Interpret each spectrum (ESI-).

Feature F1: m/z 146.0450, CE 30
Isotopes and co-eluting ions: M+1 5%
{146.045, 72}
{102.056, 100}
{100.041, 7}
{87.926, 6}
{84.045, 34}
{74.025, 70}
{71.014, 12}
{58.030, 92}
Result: The ion is C5H8NO4-. This scan alone may not settle the call. tR 241 s.
Fragment ions: 58.030 C2H4NO- (C3H4O3 lost); 71.014 C3H3O2- (C2H5NO2 lost); 74.025 C2H4NO2- (C3H4O2 lost); 84.045 C4H6NO- (CH2O3 lost); 100.041 C4H6NO2- (CH2O2 lost); 102.056 C4H8NO2- (CO2 lost); 146.045 C5H8NO4- precursor

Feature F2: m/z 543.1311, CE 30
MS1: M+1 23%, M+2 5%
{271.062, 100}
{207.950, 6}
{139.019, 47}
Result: Possibly a dimer of the ion at 271.062. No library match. Candidate ion formulas, none certain: C18H27N2O17- (score 0.09, explains 87%). tR 252 s.

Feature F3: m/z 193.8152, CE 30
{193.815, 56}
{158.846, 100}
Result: Likely inorganic or metal-containing ion. This scan alone may not settle the call. tR 272 s.

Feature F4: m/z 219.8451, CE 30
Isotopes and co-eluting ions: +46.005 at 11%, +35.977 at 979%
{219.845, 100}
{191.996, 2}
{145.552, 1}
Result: Likely inorganic or metal-containing ion. This scan alone may not settle the call. tR 275 s.

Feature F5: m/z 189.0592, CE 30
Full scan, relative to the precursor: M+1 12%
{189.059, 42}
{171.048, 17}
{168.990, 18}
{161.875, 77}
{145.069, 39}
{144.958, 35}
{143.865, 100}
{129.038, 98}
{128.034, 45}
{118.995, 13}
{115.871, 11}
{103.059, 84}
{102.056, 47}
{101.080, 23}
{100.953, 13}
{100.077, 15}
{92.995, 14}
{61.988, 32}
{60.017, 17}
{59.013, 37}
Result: The ion is C7H10NO5-. What was isolated is the M+1 isotope of that ion. tR 279 s.

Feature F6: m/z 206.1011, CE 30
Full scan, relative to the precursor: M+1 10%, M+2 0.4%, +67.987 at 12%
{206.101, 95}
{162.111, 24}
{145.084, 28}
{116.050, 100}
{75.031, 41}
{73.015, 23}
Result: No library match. Candidate ion formulas, none certain: C8H16NO5- (score 0.26, explains 74%). Neutral losses: CO2 to 162.111. tR 290 s.

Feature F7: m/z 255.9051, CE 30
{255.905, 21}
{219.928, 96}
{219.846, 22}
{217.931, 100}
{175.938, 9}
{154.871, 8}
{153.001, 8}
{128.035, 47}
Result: Likely inorganic or metal-containing ion. tR 308 s.

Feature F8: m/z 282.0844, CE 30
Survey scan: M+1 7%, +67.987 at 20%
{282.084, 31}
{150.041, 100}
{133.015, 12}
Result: Likely Guanosine, Nc1nc2c(ncn2C2OC(CO)C(O)C2O)c(=O)[nH]1 or a close isomer (C10H13N5O5, [M-H]-). tR 312 s.
Candidates for C10H13N5O5 [M-H]-, with the chance of each: 32% Guanosine, Nc1nc2c(ncn2C2OC(CO)C(O)C2O)c(=O)[nH]1; 5% Nc1nc2c(ncn2C2(O)COC(CO)C2O)c(=O)[nH]1; 63% not listed
Fragment ions: 150.041 C5H4N5O- (C5H8O4 lost); 282.084 C10H12N5O5- precursor

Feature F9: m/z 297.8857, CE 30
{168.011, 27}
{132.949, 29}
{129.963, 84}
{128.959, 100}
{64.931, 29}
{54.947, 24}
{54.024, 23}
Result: Likely inorganic or metal-containing ion. tR 322 s.

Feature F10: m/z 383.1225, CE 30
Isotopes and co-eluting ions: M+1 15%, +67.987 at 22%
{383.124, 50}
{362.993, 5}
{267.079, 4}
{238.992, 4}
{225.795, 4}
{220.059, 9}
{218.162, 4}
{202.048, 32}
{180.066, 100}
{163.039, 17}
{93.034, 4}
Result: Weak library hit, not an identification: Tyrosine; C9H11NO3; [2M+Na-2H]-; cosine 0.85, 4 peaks. No confident formula. tR 353 s.

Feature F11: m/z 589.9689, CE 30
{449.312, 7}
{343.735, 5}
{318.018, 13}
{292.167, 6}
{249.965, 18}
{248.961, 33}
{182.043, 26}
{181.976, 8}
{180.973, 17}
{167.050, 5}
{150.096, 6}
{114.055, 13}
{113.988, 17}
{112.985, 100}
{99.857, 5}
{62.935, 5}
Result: Probably not a sample metabolite as such: salt cluster ion, C12H15NO16Na7-. The spectrum may be mixed. tR 367 s.

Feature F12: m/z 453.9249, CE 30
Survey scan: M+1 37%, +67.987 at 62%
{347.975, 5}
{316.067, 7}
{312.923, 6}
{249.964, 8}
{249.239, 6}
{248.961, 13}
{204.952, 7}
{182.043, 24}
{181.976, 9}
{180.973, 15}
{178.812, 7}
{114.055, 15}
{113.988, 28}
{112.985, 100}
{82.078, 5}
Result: Likely inorganic or metal-containing ion. tR 368 s.

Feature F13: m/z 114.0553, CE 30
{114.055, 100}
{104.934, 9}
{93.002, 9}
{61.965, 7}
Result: Tentative composition C5H8NO2-. The spectrum may be mixed. tR 368 s.

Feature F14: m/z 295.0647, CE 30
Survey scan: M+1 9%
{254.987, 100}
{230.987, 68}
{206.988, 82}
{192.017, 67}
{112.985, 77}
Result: Tentative composition C8H16NaO10-. Another ion of the same compound would help confirm this. Some main peaks are unassigned, so the spectrum may be mixed. tR 378 s.

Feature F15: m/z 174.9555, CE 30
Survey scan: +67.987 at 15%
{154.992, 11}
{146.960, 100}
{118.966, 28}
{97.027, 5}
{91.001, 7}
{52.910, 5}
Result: Likely inorganic or metal-containing ion. tR 387 s.

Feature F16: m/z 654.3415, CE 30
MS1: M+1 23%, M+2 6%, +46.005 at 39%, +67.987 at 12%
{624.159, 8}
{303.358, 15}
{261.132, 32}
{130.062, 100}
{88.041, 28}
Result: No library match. Candidate ion formulas, none certain: C33H53NO10P- (score 0.27, explains 75%); C40H48NO7- (score 0.09, explains 75%). tR 417 s.

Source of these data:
Mass spectrometer: Thermo Q Exactive HF hybrid Orbitrap
Run details: run type: pooled QC; chromatography: HILIC; XBridge BEH Amide (100 x 2.1mm,2.5um); material: HEK cells
Study: Photoaffinity ligand of Cystic Fibrosis corrector VX-445 identifies SCCPDH as an off-target
